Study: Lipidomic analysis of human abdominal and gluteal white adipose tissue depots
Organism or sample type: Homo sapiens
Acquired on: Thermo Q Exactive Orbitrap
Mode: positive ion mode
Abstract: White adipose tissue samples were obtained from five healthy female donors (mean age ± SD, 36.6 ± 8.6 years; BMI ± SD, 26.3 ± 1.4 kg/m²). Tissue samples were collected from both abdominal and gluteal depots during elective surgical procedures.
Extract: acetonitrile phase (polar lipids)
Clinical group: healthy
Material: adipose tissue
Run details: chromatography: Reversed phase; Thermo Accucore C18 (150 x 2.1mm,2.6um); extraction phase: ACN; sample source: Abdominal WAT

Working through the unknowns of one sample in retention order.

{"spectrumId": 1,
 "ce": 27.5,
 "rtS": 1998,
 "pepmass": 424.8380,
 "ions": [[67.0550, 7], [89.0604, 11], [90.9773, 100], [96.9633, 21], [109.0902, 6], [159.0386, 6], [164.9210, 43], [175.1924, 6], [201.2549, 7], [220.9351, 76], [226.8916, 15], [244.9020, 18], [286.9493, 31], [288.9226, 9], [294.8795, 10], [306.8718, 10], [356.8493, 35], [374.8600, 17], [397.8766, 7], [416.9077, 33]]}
Reads as inorganic or metal-containing ion. Estimated probability 0.80.

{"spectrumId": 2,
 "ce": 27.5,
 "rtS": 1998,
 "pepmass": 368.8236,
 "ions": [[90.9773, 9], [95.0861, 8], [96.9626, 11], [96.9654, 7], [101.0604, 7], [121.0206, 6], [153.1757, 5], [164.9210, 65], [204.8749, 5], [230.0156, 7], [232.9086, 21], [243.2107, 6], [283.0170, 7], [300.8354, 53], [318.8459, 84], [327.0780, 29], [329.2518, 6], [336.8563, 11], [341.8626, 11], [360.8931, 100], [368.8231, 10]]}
Reads as inorganic or metal-containing ion. Estimated probability 0.80.

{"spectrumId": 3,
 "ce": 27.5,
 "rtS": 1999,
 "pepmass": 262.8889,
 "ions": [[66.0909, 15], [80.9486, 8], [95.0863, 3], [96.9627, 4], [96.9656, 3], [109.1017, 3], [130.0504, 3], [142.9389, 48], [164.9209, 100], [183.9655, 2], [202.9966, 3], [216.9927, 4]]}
Reads as inorganic or metal-containing ion. Estimated probability 0.80.

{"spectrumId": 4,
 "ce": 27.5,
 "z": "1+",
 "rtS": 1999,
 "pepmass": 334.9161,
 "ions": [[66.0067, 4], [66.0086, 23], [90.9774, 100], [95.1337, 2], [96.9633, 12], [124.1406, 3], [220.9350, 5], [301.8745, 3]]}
Reads as inorganic or metal-containing ion. Estimated probability 0.80.

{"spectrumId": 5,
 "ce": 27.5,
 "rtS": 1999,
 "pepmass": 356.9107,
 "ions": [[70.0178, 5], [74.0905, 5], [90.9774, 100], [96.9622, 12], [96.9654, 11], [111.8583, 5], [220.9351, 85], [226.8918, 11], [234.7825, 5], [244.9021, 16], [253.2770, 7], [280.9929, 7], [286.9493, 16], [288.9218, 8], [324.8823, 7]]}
Reads as inorganic or metal-containing ion. A better scan would help confirm this. Estimated probability 0.78. The spectrum may be mixed.

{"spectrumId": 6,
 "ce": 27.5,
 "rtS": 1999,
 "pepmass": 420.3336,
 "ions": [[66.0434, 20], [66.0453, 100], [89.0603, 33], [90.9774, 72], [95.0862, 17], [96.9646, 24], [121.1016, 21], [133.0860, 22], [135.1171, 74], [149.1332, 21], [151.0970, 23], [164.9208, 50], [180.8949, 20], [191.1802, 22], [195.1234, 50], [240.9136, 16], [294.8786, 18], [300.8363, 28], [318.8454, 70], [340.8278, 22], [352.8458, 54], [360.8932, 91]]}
Best ion formula, uncertain: C22H46NO6+. This spectrum alone may not be enough to confirm it. Some main peaks are unassigned, so the spectrum may be mixed. The spectrum may be mixed.

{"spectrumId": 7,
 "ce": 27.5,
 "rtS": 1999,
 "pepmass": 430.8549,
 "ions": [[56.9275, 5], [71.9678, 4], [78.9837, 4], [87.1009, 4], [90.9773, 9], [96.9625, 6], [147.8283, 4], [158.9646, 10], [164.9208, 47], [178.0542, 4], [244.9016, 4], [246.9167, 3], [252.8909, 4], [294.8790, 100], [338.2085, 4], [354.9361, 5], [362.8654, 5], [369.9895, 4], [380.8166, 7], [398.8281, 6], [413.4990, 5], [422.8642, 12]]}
Reads as inorganic or metal-containing ion. Estimated probability 0.80. The spectrum may be mixed.

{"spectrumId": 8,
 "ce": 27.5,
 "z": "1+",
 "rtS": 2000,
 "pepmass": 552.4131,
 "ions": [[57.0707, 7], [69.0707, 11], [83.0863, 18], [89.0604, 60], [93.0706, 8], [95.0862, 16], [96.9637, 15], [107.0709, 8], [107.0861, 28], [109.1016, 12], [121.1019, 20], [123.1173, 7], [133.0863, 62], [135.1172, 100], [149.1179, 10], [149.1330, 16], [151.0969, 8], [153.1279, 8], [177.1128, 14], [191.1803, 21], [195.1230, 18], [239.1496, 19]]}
Best ion formula, uncertain: C28H58NO9+. Estimated probability 0.64.
Fragment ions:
239.1496: C10H23O6+
195.1230: C8H19O5+
191.1803: C14H23+
177.1128: C8H17O4+
153.1279: C10H17O+
151.0969: C6H15O4+
149.1330: C11H17+
149.1179: C7H17O3+
135.1172: C10H15+
133.0863: C6H13O3+
123.1173: C9H15+
121.1019: C9H13+
109.1016: C8H13+
107.0861: C8H11+
107.0709: C4H11O3+
95.0862: C7H11+
93.0706: C7H9+
89.0604: C4H9O2+
83.0863: C6H11+
69.0707: C5H9+
57.0707: C4H9+

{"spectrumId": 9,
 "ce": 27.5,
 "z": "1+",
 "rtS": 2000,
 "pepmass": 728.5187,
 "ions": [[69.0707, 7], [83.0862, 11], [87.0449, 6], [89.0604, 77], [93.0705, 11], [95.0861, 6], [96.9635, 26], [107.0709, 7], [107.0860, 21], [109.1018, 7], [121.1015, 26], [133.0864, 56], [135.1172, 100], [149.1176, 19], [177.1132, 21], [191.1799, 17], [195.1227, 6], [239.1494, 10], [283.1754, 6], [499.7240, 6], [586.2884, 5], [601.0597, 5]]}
Best ion formula, uncertain: C36H74NO13+. This spectrum alone may not be enough to confirm it. Estimated probability 0.81.
Candidates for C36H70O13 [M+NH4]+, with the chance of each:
12% CCCCCCCCCC(=O)OCCOCCOCCOCCOCCOCCOCCOCCOCCOCCOC(=O)CCCCC
8% CCCCC(CC)C(=O)OCCOCCOCCOCCOCCOCCOCCOCCOCCOCCOC(=O)C(CC)CCCC
4% CCCCCCCC(=O)OCCOCCOCCOCCOCCOCCOCCOCCOCCOCCOC(=O)C(CC)CCCC
76% other
Fragment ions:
283.1754: C12H27O7+
239.1494: C10H23O6+
195.1227: C8H19O5+
191.1799: C14H23+
177.1132: C8H17O4+
149.1176: C7H17O3+
135.1172: C10H15+
133.0864: C6H13O3+
121.1015: C9H13+
109.1018: C8H13+
107.0860: C8H11+
107.0709: C4H11O3+
95.0861: C7H11+
93.0705: C7H9+
89.0604: C4H9O2+
87.0449: C4H7O2+
83.0862: C6H11+
69.0707: C5H9+

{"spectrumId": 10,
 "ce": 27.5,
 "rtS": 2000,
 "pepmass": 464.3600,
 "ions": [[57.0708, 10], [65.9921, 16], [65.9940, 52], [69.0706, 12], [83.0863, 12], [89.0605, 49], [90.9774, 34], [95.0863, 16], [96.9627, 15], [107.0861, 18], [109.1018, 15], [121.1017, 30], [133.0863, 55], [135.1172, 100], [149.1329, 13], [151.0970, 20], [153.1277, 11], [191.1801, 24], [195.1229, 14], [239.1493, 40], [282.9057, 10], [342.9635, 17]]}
Small ions: 153.1277 C10H17O+, 151.0970 C6H15O4+, 149.1329 C11H17+, 135.1172 C10H15+, 133.0863 C6H13O3+, 121.1017 C9H13+, 109.1018 C8H13+, 107.0861 C8H11+, 95.0863 C7H11+, 89.0605 C4H9O2+, 83.0863 C6H11+, 69.0706 C5H9+.

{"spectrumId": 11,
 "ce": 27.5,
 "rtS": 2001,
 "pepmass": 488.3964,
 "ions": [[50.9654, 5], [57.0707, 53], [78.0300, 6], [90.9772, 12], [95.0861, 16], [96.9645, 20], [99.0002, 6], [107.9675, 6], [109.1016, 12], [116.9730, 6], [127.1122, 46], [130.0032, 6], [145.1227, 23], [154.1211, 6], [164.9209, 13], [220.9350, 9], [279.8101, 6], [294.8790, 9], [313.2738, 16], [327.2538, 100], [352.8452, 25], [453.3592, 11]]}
Best ion formula, uncertain: C27H54NO6+.
Fragment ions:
453.3592: C27H49O5+ (loss of H2O + NH3)
327.2538: C19H35O4+
313.2738: C19H37O3+
145.1227: C8H17O2+
127.1122: C8H15O+
109.1016: C8H13+
95.0861: C7H11+
57.0707: C4H9+

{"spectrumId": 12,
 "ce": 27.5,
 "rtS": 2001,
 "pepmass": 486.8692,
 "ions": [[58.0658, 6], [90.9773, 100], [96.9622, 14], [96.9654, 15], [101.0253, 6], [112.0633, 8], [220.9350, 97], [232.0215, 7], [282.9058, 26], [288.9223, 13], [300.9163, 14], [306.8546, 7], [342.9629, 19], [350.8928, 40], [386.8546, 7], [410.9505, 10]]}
Reads as inorganic or metal-containing ion. Estimated probability 0.80.

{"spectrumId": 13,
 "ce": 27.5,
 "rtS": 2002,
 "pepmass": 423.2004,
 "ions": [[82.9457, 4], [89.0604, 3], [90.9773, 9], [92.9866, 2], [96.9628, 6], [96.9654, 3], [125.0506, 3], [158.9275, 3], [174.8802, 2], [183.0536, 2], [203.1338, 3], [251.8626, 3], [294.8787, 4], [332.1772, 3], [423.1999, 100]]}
Composition C20H32NaO8+; not identified further. Another ion of the same compound would help confirm this.

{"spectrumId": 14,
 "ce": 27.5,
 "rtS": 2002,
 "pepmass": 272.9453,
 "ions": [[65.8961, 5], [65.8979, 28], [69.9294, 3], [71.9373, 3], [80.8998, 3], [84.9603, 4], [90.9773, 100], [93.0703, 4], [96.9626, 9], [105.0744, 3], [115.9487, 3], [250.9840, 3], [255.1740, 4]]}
Reads as inorganic or metal-containing ion. Estimated probability 0.80. The spectrum may be mixed.

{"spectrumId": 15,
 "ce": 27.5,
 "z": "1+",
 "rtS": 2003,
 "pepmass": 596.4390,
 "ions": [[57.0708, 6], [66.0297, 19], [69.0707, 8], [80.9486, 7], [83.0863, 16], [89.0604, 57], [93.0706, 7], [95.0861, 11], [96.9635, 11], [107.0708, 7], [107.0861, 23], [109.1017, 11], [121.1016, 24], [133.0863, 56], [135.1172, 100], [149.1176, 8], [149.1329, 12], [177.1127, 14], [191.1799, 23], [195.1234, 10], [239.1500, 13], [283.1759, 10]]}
Best ion formula, uncertain: C30H62NO10+. Estimated probability 0.52.
Fragment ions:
283.1759: C12H27O7+
239.1500: C10H23O6+
195.1234: C8H19O5+
191.1799: C14H23+
177.1127: C8H17O4+
149.1329: C11H17+
149.1176: C7H17O3+
135.1172: C10H15+
133.0863: C6H13O3+
121.1016: C9H13+
109.1017: C8H13+
107.0861: C8H11+
107.0708: C4H11O3+
95.0861: C7H11+
93.0706: C7H9+
89.0604: C4H9O2+
83.0863: C6H11+
69.0707: C5H9+
57.0708: C4H9+
